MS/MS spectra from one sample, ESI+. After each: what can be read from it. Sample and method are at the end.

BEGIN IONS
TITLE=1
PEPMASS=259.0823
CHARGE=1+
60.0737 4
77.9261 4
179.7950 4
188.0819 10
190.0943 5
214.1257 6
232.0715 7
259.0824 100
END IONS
Ion formula C12H11N4O3+; adduct and structure open. A better scan would help confirm this. Eluted at 2.4 min.

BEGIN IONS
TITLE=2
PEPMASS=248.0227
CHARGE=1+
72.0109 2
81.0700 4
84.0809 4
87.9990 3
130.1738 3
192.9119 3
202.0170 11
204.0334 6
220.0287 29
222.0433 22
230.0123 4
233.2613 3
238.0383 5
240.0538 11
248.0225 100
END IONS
Probably not a sample metabolite as such: calcium adduct ion, CaC10H10NO4+. Eluted at 2.4 min.

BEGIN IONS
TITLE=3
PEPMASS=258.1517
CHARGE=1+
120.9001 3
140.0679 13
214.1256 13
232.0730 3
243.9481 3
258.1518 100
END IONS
Ion formula probably C13H24NO2S+. Eluted at 2.4 min.

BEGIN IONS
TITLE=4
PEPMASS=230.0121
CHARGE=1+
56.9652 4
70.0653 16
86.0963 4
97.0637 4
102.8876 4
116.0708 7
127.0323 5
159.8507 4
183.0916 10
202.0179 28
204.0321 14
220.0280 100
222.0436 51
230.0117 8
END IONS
Losses from the precursor: CO to 202.0179. Formula: undetermined. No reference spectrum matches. Eluted at 2.4 min.

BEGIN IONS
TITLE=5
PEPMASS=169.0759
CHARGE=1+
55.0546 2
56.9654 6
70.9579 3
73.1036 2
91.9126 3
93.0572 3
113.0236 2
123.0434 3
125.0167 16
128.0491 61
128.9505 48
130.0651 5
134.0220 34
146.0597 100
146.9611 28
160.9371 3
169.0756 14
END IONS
Probably not a sample metabolite as such: calcium adduct ion, CaC5H13N4+. Eluted at 2.4 min.

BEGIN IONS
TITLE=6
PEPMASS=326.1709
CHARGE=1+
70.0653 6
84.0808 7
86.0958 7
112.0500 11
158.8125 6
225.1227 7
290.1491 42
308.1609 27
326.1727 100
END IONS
Losses from the precursor: H2O to 308.1609, 2 H2O to 290.1491. Candidate ion formulas, none certain: C15H24N3O5+ (score 0.85, explains 91%). Top candidate: [M+H]+ of C15H23N3O5. Assuming C15H24N3O5+: fragments: 308.1609 C15H22N3O4+, 290.1491 C15H20N3O3+, 225.1227 C11H17N2O3+, 112.0500 C4H6N3O+, 86.0958 C5H12N+, 84.0808 C5H10N+, 70.0653 C4H8N+. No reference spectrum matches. Eluted at 2.4 min.

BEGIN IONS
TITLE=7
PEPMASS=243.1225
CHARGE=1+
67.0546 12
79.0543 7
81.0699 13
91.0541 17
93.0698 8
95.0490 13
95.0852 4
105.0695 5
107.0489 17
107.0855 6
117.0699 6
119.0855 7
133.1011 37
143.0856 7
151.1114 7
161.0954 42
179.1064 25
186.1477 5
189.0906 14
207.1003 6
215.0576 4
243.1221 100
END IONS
Losses from the precursor: 3 H2O to 189.0906, CH2O2 + H2O to 179.1064, C6H10O5 to 81.0699. Fragments with one fitting formula: 133.1011 C10H13+, 119.0855 C9H11+, 107.0855 C8H11+, 107.0489 C7H7O+, 105.0695 C8H9+, 95.0852 C7H11+, 95.0490 C6H7O+, 93.0698 C7H9+, 91.0541 C7H7+, 81.0699 C6H9+, 79.0543 C6H7+, 67.0546 C5H7+. Often a marker: 91.0541 (benzyl or tropylium); isomers are possible. Formula: undetermined. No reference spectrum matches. Eluted at 2.4 min.

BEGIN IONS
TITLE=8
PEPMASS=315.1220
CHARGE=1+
70.0657 6
84.0810 5
119.9997 4
123.0438 100 C7H7O2+
137.0601 20 C8H9O2+
149.0602 14 C9H9O2+
161.0599 6 C10H9O2+
175.0758 9 C11H11O2+
187.0754 17 C12H11O2+
224.2255 4
245.1266 4
268.0745 6
279.1007 4 C18H15O3+ loss of 2 H2O
282.0887 4
285.1117 6 C17H17O4+ loss of CH2O
297.1127 37 C18H17O4+ loss of H2O
END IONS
C18H19O5+; most likely C18H18O5 as [M+H]+. No structure assigned. Eluted at 2.4 min.

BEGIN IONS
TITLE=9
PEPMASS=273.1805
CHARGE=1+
81.0333 1 C5H5O+
81.0444 1 C4H5N2+
95.0601 1 C5H7N2+
114.0543 1 C5H8NO2+
149.0956 1 C10H13O+
150.1270 1 C10H16N+
157.1008 1 C12H13+
164.0979 1
182.1537 2 C11H20NO+ loss of C2H5NO3
184.1330 2 C10H18NO2+ loss of C3H7NO2
191.1538 2 C12H19N2+ loss of CH6O4
193.1217 4 C12H17O2+ loss of CH8N2O2
202.0606 13
210.1489 8 C12H20NO2+ loss of CH5NO2
211.1321 4 C12H19O3+ loss of CH6N2O
219.1488 10 C13H19N2O+ loss of 3 H2O
220.1336 1 C13H18NO2+ loss of 2 H2O + NH3
237.1594 6 C13H21N2O2+ loss of 2 H2O
246.0504 11
255.1117 2
255.1696 19 C13H23N2O3+ loss of H2O
273.1803 100 precursor
END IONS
C13H25N2O4+; most likely C13H24N2O4 as [M+H]+. No structure assigned. Eluted at 2.4 min.

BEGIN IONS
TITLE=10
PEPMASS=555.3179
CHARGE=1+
52.0593 4
70.0652 4 C4H8N+
79.0078 4
100.0755 100 C5H10NO+
155.1167 10 C8H15N2O+
171.1488 8 C9H19N2O+
251.1354 5 C8H19N4O5+
344.7754 5
421.2090 7 C20H29N4O6+
537.3082 19 C30H41N4O5+ loss of H2O
555.3150 40 precursor
END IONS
Ion formula probably C30H43N4O6+. A better scan would help confirm this. Eluted at 2.5 min.

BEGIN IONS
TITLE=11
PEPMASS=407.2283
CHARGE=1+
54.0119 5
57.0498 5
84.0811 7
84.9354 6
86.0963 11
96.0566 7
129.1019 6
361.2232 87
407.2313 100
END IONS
Losses from the precursor: CH2O2 to 361.2232. Fragments with one fitting formula: 86.0963 C5H12N+, 84.0811 C5H10N+. Candidate ion formulas, none certain: C20H31N4O5+ (score 0.43, explains 75%). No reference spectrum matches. Eluted at 2.5 min.

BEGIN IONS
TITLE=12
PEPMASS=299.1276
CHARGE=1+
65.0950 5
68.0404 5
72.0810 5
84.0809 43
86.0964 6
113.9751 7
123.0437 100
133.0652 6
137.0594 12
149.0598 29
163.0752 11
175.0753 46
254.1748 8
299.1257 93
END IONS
Fragments with one fitting formula: 86.0964 C5H12N+, 84.0809 C5H10N+, 72.0810 C4H10N+. Often a marker: 84.0809 (lysine or pipecolate immonium); isomers are possible. Formula: undetermined. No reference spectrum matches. Eluted at 2.5 min.

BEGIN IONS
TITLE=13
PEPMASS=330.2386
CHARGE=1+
52.9025 4
53.0586 4
62.9389 4
70.0655 8 C4H8N+
72.0809 100 C4H10N+
84.0807 6 C5H10N+
86.0963 11 C5H12N+
116.0795 6
170.8498 5
171.1490 72 C9H19N2O+
199.1437 21 C10H19N2O2+
231.1706 7 C11H23N2O3+ loss of C5H9NO
END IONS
C16H32N3O4+; most likely C16H31N3O4 as [M+H]+. No structure assigned. Eluted at 2.5 min.
Chance of each structure for C16H31N3O4 [M+H]+: Val-Val-Leu, CC(C)CC(NC(=O)C(NC(=O)C(N)C(C)C)C(C)C)C(=O)O 29%; Val-Val-Ile, CCC(C)C(NC(=O)C(NC(=O)C(N)C(C)C)C(C)C)C(=O)O 18%; none of these 53%

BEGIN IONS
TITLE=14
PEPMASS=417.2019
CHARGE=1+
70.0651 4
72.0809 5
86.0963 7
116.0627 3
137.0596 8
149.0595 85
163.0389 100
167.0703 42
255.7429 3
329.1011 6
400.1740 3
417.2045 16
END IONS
Candidate ion formulas, none certain: C22H29N2O6+ (score 0.73, explains 92%). Top candidate: [M+H]+ of C22H28N2O6. Assuming C22H29N2O6+: main product ions: 329.1011 C18H17O6+, 167.0703 C9H11O3+, 163.0389 C9H7O3+, 149.0595 C9H9O2+, 137.0596 C8H9O2+, 86.0963 C5H12N+, 72.0809 C4H10N+. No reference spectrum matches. Eluted at 2.5 min.

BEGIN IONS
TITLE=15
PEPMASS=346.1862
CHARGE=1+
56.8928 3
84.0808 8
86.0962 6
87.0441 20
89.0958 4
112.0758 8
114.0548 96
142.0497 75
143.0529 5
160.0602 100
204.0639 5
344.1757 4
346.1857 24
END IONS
Fragments with one fitting formula: 142.0497 C6H8NO3+, 114.0548 C5H8NO2+, 112.0758 C6H10NO+, 87.0441 C4H7O2+, 86.0962 C5H12N+, 84.0808 C5H10N+. Formula: undetermined. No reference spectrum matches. Eluted at 2.6 min.

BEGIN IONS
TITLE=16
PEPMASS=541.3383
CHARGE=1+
50.9787 3
91.9111 5
98.0964 4
112.1117 34 C7H14N+
129.1385 27 C7H17N2+
151.0759 5 C9H11O2+
191.0700 100 C11H11O3+
206.1174 5 C12H16NO2+
248.1279 18 C14H18NO3+
319.2018 6 C18H27N2O3+
353.0434 5
362.2466 6 C25H32NO+
364.2636 5 C25H34NO+
377.2551 9 C20H33N4O3+
407.9183 5
541.3359 74 precursor
END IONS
C30H45N4O5+; most likely C30H44N4O5 as [M+H]+. No structure assigned. Eluted at 2.6 min.

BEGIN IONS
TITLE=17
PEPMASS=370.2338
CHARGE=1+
84.0808 19 C5H10N+
110.0713 57 C5H8N3+
156.0764 24 C6H10N3O2+
324.2276 10 C17H30N3O3+ loss of CH2O2
370.2338 100 precursor
END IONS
Ion formula probably C18H32N3O5+. Eluted at 2.6 min.

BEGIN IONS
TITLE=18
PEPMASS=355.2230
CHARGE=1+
82.0652 74 C5H8N+
84.0808 100 C5H10N+
97.0648 4
98.0600 7 C5H8NO+
130.0863 29 C6H12NO2+
208.1327 14 C12H18NO2+
210.1482 5 C12H20NO2+
218.0820 3
253.0298 3
274.1791 5 C17H24NO2+ loss of CH7NO3
291.2065 19 C17H27N2O2+ loss of CH2O2 + H2O
309.2168 36 C17H29N2O3+ loss of CH2O2
311.0187 3
319.9501 3
355.2215 75 precursor
END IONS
Ion formula probably C18H31N2O5+. A better scan would help confirm this. Eluted at 2.6 min.

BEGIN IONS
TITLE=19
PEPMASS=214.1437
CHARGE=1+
52.0363 4
59.0711 4
70.0654 30 C4H8N+
72.0809 8 C4H10N+
81.0699 4
84.9597 19
86.0457 5
86.0962 5 C5H12N+
91.9126 5
124.1128 13 C8H14N+ loss of C3H6O3
158.9277 11
170.1179 7 C9H16NO2+ loss of C2H4O
176.9389 17
196.1330 100 C11H18NO2+ loss of H2O
204.9336 9
214.1436 92 precursor
END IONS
Ion formula C11H20NO3+; adduct and structure open. A better scan would help confirm this. Eluted at 2.6 min.

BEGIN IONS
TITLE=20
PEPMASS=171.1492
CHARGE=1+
53.0844 4
55.0546 11 C4H7+
72.0446 56 C3H6NO+ loss of C6H13N
72.9371 6
83.0856 12 C6H11+ loss of C3H8N2O
86.0965 21 C5H12N+ loss of C4H7NO
89.0709 100 C3H9N2O+ loss of C6H10
89.9396 8
97.0075 7
107.9504 8
120.0233 6
125.9611 11
130.0082 6
130.9662 33
148.0178 7
148.9439 6
148.9766 60
171.1489 93 precursor
END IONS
Tentatively 3-Cyclohexyl-1,1-dimethylurea, CN(C)C(=O)NC1CCCCC1 (C9H18N2O, [M+H]+). Eluted at 2.6 min.
Chance of each structure for C9H18N2O [M+H]+: 3-Cyclohexyl-1,1-dimethylurea, CN(C)C(=O)NC1CCCCC1 59%; none of these 41%

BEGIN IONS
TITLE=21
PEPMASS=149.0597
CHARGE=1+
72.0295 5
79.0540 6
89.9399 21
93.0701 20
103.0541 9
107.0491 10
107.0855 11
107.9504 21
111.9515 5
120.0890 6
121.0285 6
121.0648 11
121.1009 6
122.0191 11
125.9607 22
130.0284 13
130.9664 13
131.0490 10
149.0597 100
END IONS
Ion formula probably C9H9O2+. Eluted at 2.6 min.

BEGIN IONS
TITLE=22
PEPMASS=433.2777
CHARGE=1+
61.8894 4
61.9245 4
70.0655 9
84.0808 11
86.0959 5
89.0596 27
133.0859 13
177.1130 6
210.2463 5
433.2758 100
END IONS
Fragments with one fitting formula: 133.0859 C6H13O3+, 89.0596 C4H9O2+, 86.0959 C5H12N+, 84.0808 C5H10N+, 70.0655 C4H8N+. Often a marker: 133.0859 (polyethylene glycol unit), 89.0596 (polyethylene glycol unit), 86.0959 (leucine or isoleucine immonium); isomers are possible. Formula: undetermined. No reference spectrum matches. Eluted at 2.6 min.

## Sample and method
Organism or sample type: Mus musculus
Acquired on: Q Exactive
Sleep: ad libitum
Method: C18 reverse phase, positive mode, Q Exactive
Treatment: MV
Material: stool
Extract: methanol-water (1:1)
Strain: C57BL/6N
Latitude and longitude as deposited: 42.06 N, 87.67 W
Time: pre sleep deprivation
Data set: ONR Primary - Stool
Keywords: sleep, GNPS, ONR, Stool, Metabolomics
